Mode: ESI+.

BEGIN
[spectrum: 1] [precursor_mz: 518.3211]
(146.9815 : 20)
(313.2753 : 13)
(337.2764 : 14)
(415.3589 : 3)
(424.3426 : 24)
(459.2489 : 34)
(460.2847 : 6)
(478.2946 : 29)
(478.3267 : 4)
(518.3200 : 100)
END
A weak lead: LPC 16:0, C24H50NO7P, [M+Na]+. A better scan would help confirm this. Confidence 0.70. Retention 91 s.
Fragment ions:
  m/z 518.3200 C24H50NNaO7P+ precursor
  m/z 459.2489 C21H41NaO7P+ (loss of C3H9N)
  m/z 424.3426 C23H47NNaO4+ (loss of CH3O3P)
  m/z 313.2753 C19H37O3+
  m/z 146.9815 C2H5NaO4P+

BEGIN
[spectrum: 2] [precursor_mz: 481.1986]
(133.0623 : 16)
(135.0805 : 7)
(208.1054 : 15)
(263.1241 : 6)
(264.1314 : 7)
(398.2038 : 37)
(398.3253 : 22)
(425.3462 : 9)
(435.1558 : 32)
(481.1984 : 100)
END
Neutral losses: C2H6O to 435.1558. No formula scored well. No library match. Retention 76 s.

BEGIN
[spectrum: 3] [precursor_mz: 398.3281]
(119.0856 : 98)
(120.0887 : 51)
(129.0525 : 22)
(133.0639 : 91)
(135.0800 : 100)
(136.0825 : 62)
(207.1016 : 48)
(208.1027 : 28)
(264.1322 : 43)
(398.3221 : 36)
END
Ion formula probably C23H44NO4+. Confidence 0.57. Retention 75 s.
Fragment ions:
  m/z 398.3221 C23H44NO4+ precursor
  m/z 207.1016 C12H15O3+
  m/z 135.0800 C9H11O+
  m/z 133.0639 C9H9O+
  m/z 119.0856 C9H11+

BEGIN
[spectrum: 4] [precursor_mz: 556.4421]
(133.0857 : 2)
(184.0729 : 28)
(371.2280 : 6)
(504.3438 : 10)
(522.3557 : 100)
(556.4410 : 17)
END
Composition C28H62NO9+; not identified further. A better scan would help confirm this. Much of the strong signal is not assigned to this ion. Retention 108 s.

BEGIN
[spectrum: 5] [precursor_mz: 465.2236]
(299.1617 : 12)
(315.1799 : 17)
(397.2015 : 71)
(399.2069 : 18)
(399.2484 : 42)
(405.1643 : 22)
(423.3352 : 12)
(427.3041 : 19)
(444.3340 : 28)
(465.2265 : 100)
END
Ion formula probably C26H34NaO6+. A better scan would help confirm this. Retention 74 s.

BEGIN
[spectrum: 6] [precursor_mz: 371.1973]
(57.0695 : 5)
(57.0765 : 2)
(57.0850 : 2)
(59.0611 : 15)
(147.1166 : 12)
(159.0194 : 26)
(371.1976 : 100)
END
By mass alone: 147.1166 C11H15+, 59.0611 C2H7N2+, 57.0695 C4H9+. Tentative formulas, best first: C21H27N2O4+ (score 0.38, explains 85%). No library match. Retention 80 s.

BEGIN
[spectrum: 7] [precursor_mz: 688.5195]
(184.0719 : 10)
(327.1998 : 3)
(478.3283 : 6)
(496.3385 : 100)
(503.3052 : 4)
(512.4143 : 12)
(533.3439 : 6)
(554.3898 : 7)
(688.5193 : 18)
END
Ion formula probably C34H74NO12+. A better scan would help confirm this. Much of the strong signal is not assigned to this ion. Retention 100 s.

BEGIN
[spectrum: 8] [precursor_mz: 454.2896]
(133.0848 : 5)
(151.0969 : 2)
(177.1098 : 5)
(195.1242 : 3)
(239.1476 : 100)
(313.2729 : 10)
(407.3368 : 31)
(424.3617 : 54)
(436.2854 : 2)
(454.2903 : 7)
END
Ion formula probably C21H45NO7P+. A better scan would help confirm this. Retention 101 s.

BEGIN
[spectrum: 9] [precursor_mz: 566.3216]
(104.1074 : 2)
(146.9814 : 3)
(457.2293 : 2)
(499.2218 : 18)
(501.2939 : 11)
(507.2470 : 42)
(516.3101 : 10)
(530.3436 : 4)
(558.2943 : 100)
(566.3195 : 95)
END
Composition C28H50NNaO7P+; not identified further. Retention 79 s.

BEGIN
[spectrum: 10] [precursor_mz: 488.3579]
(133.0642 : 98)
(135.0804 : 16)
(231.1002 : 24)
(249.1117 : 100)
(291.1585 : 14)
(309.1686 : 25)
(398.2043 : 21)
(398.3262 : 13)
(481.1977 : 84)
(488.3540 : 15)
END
No formula scored well. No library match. Retention 76 s.

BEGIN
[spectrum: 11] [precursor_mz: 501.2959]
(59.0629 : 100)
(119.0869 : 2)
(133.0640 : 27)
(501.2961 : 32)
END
Ion formula probably C28H41N2O6+. This ion alone may not settle the call. Much of the strong signal is not assigned to this ion. Retention 78 s.

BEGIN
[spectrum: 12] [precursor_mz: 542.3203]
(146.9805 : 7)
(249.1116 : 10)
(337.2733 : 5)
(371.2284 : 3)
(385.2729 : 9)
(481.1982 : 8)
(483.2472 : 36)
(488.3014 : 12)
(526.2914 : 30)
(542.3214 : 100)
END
A weak lead: LPC 18:2, C26H50NO7P, [M+Na]+. Confidence 0.58. Retention 77 s.
Fragment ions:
  m/z 542.3214 C26H50NNaO7P+ precursor
  m/z 526.2914 C25H46NNaO7P+ (loss of CH4)
  m/z 483.2472 C23H41NaO7P+ (loss of C3H9N)
  m/z 249.1116 C14H17O4+

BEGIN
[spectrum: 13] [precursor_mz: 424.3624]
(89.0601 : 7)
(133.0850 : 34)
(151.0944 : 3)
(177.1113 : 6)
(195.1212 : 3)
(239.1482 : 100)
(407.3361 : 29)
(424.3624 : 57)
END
[M+NH4]+ of C22H46O6; probably Laureth-5, CCCCCCCCCCCCOCCOCCOCCOCCOCCO or a near isomer. Confidence 0.78. Retention 101 s.
Ranked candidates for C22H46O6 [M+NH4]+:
  Laureth-5, CCCCCCCCCCCCOCCOCCOCCOCCOCCO (0.78)
  CCCCCCCCCCC(C)OCCOCCOCCOCCOCCO (0.04)
  not listed (0.18)
Fragment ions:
  m/z 424.3624 C22H50NO6+ precursor
  m/z 407.3361 C22H47O6+ (loss of NH3)
  m/z 239.1482 C10H23O6+

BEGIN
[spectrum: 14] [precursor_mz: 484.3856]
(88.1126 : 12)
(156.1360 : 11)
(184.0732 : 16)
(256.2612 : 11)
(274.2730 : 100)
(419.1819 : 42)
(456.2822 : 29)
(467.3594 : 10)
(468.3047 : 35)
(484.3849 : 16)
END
Ion formula probably C24H54NO8+. A better scan would help confirm this. Confidence 0.75. Retention 71 s.
Fragment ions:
  m/z 484.3849 C24H54NO8+ precursor
  m/z 467.3594 C24H51O8+ (loss of NH3)
  m/z 274.2730 C16H36NO2+
  m/z 184.0732 C9H12O4+•

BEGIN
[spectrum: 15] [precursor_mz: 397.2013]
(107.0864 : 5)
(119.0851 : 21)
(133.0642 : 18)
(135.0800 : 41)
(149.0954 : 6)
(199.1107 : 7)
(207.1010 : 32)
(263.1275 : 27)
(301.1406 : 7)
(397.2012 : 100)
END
Ion formula probably C24H29O5+. Possibly formed in the source. Confidence 0.58. Retention 73 s.
Fragment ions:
  m/z 397.2012 C24H29O5+ precursor
  m/z 263.1275 C15H19O4+
  m/z 207.1010 C12H15O3+
  m/z 199.1107 C14H15O+
  m/z 149.0954 C10H13O+
  m/z 135.0800 C9H11O+
  m/z 133.0642 C9H9O+
  m/z 119.0851 C9H11+
  m/z 107.0864 C8H11+

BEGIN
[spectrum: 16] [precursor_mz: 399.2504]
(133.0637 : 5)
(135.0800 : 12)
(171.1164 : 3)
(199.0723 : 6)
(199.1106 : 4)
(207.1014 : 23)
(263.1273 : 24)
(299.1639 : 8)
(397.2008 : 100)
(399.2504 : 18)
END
Ion formula probably C23H36NaO4+. A better scan would help confirm this. Much of the strong signal is not assigned to this ion. Retention 73 s.

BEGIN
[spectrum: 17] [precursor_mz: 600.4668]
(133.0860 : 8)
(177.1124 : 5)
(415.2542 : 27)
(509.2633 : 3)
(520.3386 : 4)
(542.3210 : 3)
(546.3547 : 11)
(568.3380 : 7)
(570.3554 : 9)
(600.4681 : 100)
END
Tentatively Polidocanol, CCCCCCCCCCCCOCCOCCOCCOCCOCCOCCOCCOCCOCCO or a related isomer (C30H62O10, [M+NH4]+). A better scan would help confirm this. Confidence 0.52. Retention 93 s.
Ranked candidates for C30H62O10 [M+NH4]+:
  Polidocanol, CCCCCCCCCCCCOCCOCCOCCOCCOCCOCCOCCOCCOCCO (0.52)
  not listed (0.48)
Fragment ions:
  m/z 600.4681 C30H66NO10+ precursor
  m/z 415.2542 C18H39O10+
  m/z 177.1124 C8H17O4+
  m/z 133.0860 C6H13O3+

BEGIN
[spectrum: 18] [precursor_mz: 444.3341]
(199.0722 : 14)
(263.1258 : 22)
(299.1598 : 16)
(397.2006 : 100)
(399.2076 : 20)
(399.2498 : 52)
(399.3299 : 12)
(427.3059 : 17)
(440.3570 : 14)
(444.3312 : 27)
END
Neutral losses: NH3 to 427.3059. No formula scored well. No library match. Retention 74 s.

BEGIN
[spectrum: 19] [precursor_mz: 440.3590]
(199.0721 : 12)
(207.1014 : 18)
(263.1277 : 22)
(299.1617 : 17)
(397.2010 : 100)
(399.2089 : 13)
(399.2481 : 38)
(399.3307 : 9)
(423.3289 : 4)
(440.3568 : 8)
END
Composition C22H50NO7+; not identified further. A better scan would help confirm this. Much of the strong signal is not assigned to this ion. Retention 74 s.

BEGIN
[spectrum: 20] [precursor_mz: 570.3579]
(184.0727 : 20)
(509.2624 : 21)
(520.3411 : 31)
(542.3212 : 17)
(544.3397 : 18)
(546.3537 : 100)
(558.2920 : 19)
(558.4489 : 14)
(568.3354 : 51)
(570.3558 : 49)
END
Ion formula probably C30H53NO7P+. Retention 92 s.

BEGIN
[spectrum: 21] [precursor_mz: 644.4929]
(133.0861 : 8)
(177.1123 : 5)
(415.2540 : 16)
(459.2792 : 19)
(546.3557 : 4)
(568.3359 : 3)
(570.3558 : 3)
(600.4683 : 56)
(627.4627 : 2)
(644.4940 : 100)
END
Composition C32H70NO11+; not identified further. A better scan would help confirm this. Retention 93 s.

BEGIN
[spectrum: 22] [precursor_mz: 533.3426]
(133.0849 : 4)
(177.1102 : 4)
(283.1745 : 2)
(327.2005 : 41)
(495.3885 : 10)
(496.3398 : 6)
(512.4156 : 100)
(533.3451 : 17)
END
Ion formula probably C26H54KO8+. This ion alone may not settle the call. Much of the strong signal is not assigned to this ion. Retention 100 s.

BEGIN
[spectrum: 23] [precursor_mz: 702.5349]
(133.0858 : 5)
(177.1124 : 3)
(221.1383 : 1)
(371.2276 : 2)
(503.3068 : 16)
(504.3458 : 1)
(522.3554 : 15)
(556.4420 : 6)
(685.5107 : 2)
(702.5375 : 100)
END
Ion formula probably C35H76NO12+. Confidence 0.61. Retention 108 s.
Ranked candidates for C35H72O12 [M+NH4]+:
  CCCCCCCCCCCCCOCCOCCOCCOCCOCCOCCOCCOCCOCCOCCOCCO (0.17)
  CCCCCCCCCCCC(C)OCCOCCOCCOCCOCCOCCOCCOCCOCCOCCOCCO (in silico) (0.06)
  not listed (0.77)
Fragment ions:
  m/z 702.5375 C35H76NO12+ precursor
  m/z 685.5107 C35H73O12+ (loss of NH3)
  m/z 503.3068 C22H47O12+
  m/z 371.2276 C16H35O9+
  m/z 221.1383 C10H21O5+
  m/z 177.1124 C8H17O4+
  m/z 133.0858 C6H13O3+

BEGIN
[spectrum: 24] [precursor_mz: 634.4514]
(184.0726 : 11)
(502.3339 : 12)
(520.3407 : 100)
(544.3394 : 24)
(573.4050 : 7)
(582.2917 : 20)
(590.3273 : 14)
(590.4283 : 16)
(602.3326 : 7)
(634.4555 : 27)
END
Tentatively Nonoxynol-9, CCCCCCCCCc1ccc(OCCOCCOCCOCCOCCOCCOCCOCCOCCO)cc1 or a related isomer (C33H60O10, [M+NH4]+). A better scan would help confirm this. Confidence 0.67. Retention 82 s.
Ranked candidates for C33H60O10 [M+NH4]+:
  Nonoxynol-9, CCCCCCCCCc1ccc(OCCOCCOCCOCCOCCOCCOCCOCCOCCO)cc1 (0.46)
  CCC(C)CC(C)(CC)c1ccc(OCCOCCOCCOCCOCCOCCOCCOCCOCCO)cc1 (0.09)
  CCC(C)CCC(CC)c1ccc(OCCOCCOCCOCCOCCOCCOCCOCCOCCO)cc1 (0.08)
  CCCCCC(C)(CC)c1ccc(OCCOCCOCCOCCOCCOCCOCCOCCOCCO)cc1 (0.04)
  CCCCCCC(C)(C)c1ccc(OCCOCCOCCOCCOCCOCCOCCOCCOCCO)cc1 (0.04)
  not listed (0.29)
Fragment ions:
  m/z 634.4555 C33H64NO10+ precursor
  m/z 590.4283 C31H60NO9+ (loss of C2H4O)
  m/z 520.3407 C30H48O7+•
  m/z 184.0726 C9H12O4+•

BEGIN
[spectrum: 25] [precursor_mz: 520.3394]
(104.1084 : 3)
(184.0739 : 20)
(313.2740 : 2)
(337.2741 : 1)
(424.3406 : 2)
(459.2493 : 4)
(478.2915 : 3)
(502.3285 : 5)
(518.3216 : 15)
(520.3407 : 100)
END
A weak lead: LPC 18:2, C26H50NO7P, [M+H]+. Confidence 0.52. Retention 91 s.
Fragment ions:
  m/z 520.3407 C26H51NO7P+ precursor
  m/z 502.3285 C26H49NO6P+ (loss of H2O)
  m/z 478.2915 C23H45NO7P+ (loss of C3H6)
  m/z 424.3406 C25H46NO4+ (loss of CH5O3P)
  m/z 337.2741 C21H37O3+
  m/z 313.2740 C19H37O3+
  m/z 184.0739 C5H15NO4P+

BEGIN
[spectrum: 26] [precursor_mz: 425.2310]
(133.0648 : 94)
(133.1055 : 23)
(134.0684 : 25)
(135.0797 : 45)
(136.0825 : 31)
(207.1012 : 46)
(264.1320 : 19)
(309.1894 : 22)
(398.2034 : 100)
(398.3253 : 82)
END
No formula scored well. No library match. Retention 76 s.

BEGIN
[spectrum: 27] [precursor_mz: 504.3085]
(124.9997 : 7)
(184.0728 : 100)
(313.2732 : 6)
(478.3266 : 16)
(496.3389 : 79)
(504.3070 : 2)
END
Ion formula probably C25H47NO7P+. Confidence 0.84. Retention 99 s.
Fragment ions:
  m/z 504.3070 C25H47NO7P+ precursor
  m/z 313.2732 C19H37O3+
  m/z 184.0728 C5H15NO4P+
  m/z 124.9997 C2H6O4P+

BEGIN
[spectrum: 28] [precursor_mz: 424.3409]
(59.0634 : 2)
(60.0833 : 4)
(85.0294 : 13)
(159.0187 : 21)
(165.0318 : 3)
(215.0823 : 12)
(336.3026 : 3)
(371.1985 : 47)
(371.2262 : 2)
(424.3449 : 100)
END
Ion formula probably C25H46NO4+. A better scan would help confirm this. Retention 80 s.

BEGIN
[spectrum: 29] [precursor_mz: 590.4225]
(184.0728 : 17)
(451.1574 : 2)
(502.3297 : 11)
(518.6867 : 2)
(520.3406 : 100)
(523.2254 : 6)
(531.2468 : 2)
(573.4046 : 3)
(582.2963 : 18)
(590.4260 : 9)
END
Tentative formulas, best first: C38H56NO4+ (score 0.12, explains 48%). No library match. Retention 82 s.

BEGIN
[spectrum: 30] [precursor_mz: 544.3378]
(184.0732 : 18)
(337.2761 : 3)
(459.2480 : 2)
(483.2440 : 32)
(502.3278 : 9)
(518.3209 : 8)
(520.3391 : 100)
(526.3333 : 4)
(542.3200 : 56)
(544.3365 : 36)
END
Ion C28H51NO7P+, likely [M+H]+ of C28H50NO7P; structure open. Retention 92 s.

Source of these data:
Organism or sample type: Homo sapiens
Material: plasma
Dataset: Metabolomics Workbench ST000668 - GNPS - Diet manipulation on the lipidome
